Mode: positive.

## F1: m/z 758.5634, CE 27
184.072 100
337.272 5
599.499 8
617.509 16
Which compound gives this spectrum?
Likely formula C42H80NO8P ([M+H]+, ion C42H81NO8P+). Likely class: Glycerophospholipids. Estimated probability 0.76. The spectrum may be mixed. Observed at 562 s.
Peak formulas, by exact mass: m/z 184.072 C5H15NO4P+; m/z 337.272 C21H37O3+; m/z 599.499 C39H67O4+; m/z 617.509 C39H69O5+

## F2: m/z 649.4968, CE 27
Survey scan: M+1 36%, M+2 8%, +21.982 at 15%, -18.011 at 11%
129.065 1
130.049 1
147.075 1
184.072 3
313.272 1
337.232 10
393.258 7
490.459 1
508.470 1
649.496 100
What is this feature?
Fragments with one fitting formula: 147.075 C5H11N2O3+, 130.049 C5H8NO3+. Formula: undetermined. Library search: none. Observed at 564 s.

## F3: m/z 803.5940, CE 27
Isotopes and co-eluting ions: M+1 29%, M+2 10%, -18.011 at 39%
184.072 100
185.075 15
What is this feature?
Likely the lipid PC 36:2;O (C44H84NO9P, [M+H]+). The selected precursor is its M+1 isotope peak. Estimated probability 0.86. Observed at 564 s.

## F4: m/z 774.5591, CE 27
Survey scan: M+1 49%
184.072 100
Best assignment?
Likely the lipid PC 34:2;O (C42H80NO9P, [M+H]+). Estimated probability 0.86. Observed at 565 s.
Peak formulas, by exact mass: m/z 184.072 C5H15NO4P+

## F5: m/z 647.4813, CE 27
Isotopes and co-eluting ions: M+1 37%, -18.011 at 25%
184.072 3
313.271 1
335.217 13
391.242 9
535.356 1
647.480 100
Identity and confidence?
Likely formula C37H68O7 ([M+Na]+, ion C37H68NaO7+). Likely class: Glycerolipids. A better scan would help confirm this. Estimated probability 0.75. Observed at 565 s.
Peak formulas, by exact mass: m/z 313.271 C19H37O3+; m/z 335.217 C18H32NaO4+; m/z 391.242 C21H36NaO5+; m/z 535.356 C29H52NaO7+; m/z 647.480 precursor

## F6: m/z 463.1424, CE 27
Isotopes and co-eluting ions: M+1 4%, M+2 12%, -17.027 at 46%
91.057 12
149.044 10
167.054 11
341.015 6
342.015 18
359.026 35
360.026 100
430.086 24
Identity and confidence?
Likely siloxane background ion. A better scan would help confirm this. Estimated probability 0.93. Observed at 566 s.

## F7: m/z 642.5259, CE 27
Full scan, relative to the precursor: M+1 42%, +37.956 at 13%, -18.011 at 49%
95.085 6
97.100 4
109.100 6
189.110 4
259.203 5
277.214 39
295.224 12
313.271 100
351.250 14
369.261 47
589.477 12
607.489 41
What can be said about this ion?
Tentative composition C37H72NO7+. Observed at 566 s.
Peak formulas, by exact mass: m/z 95.085 C7H11+; m/z 97.100 C7H13+; m/z 109.100 C8H13+; m/z 189.110 C9H17O4+; m/z 259.203 C18H27O+; m/z 277.214 C18H29O2+; m/z 295.224 C18H31O3+; m/z 313.271 C19H37O3+; m/z 351.250 C21H35O4+; m/z 369.261 C21H37O5+; m/z 589.477 C37H65O5+ loss of 2 H2O + NH3; m/z 607.489 C37H67O6+ loss of H2O + NH3

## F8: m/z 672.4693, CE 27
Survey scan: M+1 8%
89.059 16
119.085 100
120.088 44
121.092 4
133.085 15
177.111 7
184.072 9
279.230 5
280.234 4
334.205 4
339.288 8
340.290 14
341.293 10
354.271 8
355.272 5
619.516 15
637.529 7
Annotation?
Fragments with one fitting formula: 119.085 C9H11+, 89.059 C4H9O2+. Commonly read as 89.059 (polyethylene glycol unit), though other structures fit. Formula: undetermined. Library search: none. Observed at 566 s.

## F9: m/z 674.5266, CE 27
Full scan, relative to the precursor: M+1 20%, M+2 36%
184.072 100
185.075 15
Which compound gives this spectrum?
Lipid SM 32:2;O2 (C37H73N2O6P, [M+H]+); chains and positions are not fixed. The selected precursor is its M+1 isotope peak. Estimated probability 0.93. Observed at 567 s.

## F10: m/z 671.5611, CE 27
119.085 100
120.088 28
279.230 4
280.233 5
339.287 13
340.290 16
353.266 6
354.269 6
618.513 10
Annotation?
Tentative composition C39H76NO7+. The spectrum may be mixed. Observed at 567 s.

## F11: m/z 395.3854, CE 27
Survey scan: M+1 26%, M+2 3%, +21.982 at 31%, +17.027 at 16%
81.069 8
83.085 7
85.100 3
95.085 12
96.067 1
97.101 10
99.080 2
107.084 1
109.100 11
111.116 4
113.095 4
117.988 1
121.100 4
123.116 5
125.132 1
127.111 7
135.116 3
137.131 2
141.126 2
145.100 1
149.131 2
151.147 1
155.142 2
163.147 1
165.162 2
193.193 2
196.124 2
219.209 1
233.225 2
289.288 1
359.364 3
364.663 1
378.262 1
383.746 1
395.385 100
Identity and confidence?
A weak lead: FA 26:1, C26H50O2, [M+H]+. Estimated probability 0.67. Observed at 568 s.
Peak formulas, by exact mass: m/z 81.069 C6H9+; m/z 83.085 C6H11+; m/z 85.100 C6H13+; m/z 95.085 C7H11+; m/z 97.101 C7H13+; m/z 99.080 C6H11O+; m/z 107.084 C8H11+; m/z 109.100 C8H13+; m/z 111.116 C8H15+; m/z 113.095 C7H13O+; m/z 121.100 C9H13+; m/z 123.116 C9H15+; m/z 125.132 C9H17+; m/z 127.111 C8H15O+; m/z 135.116 C10H15+; m/z 137.131 C10H17+; m/z 141.126 C9H17O+; m/z 149.131 C11H17+; m/z 151.147 C11H19+; m/z 155.142 C10H19O+; m/z 163.147 C12H19+; m/z 165.162 C12H21+; m/z 193.193 C14H25+; m/z 359.364 C26H47+ loss of 2 H2O; m/z 395.385 precursor

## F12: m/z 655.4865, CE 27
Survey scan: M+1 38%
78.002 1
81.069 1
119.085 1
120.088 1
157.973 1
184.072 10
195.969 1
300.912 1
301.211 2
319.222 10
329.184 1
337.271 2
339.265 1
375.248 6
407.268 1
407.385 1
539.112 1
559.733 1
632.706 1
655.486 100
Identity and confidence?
Fragments with one fitting formula: 119.085 C9H11+, 81.069 C6H9+. Formula: undetermined. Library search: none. Observed at 568 s.

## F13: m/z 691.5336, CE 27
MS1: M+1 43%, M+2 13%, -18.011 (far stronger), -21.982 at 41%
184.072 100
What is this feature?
Likely formula C37H75N2O7P ([M+H]+, ion C37H76N2O7P+). Estimated probability 0.74. Observed at 569 s.
Peak formulas, by exact mass: m/z 184.072 C5H15NO4P+

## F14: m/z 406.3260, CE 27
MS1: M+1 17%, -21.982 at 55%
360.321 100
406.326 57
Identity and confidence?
Composition C23H45NNaO3+; not identified further. A better scan would help confirm this. Estimated probability 0.90. Observed at 569 s.
Peak formulas, by exact mass: m/z 360.321 C22H43NNaO+ loss of CH2O2; m/z 406.326 precursor
Chance of each structure for C23H45NO3 [M+Na]+: Serinolamide A, CCCCCCCCCCCCCC=CCCC(=O)N(C)C(CO)COC (0.21); 11-(dodecanoylamino)undecanoic acid, CCCCCCCCCCCC(=O)NCCCCCCCCCCC(=O)O (0.03); none of these (0.76)

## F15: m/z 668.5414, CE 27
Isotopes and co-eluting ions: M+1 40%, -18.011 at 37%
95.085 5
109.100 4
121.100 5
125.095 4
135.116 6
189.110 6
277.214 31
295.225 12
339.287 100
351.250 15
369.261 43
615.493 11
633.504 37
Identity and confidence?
Tentative composition C39H74NO7+. Observed at 570 s.
Peak formulas, by exact mass: m/z 95.085 C7H11+; m/z 109.100 C8H13+; m/z 121.100 C9H13+; m/z 125.095 C8H13O+; m/z 135.116 C10H15+; m/z 189.110 C9H17O4+; m/z 277.214 C18H29O2+; m/z 295.225 C18H31O3+; m/z 339.287 C21H39O3+; m/z 351.250 C21H35O4+; m/z 369.261 C21H37O5+; m/z 615.493 C39H67O5+ loss of 2 H2O + NH3; m/z 633.504 C39H69O6+ loss of H2O + NH3

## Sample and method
Organism or sample type: Helicoverpa armigera
MS platform: Thermo Fusion Tribrid Orbitrap
Method: positive mode
Time: late response (48 h)
Medium: artificial diet
Treatment: artificial diet (control)
Material: whole larvae
This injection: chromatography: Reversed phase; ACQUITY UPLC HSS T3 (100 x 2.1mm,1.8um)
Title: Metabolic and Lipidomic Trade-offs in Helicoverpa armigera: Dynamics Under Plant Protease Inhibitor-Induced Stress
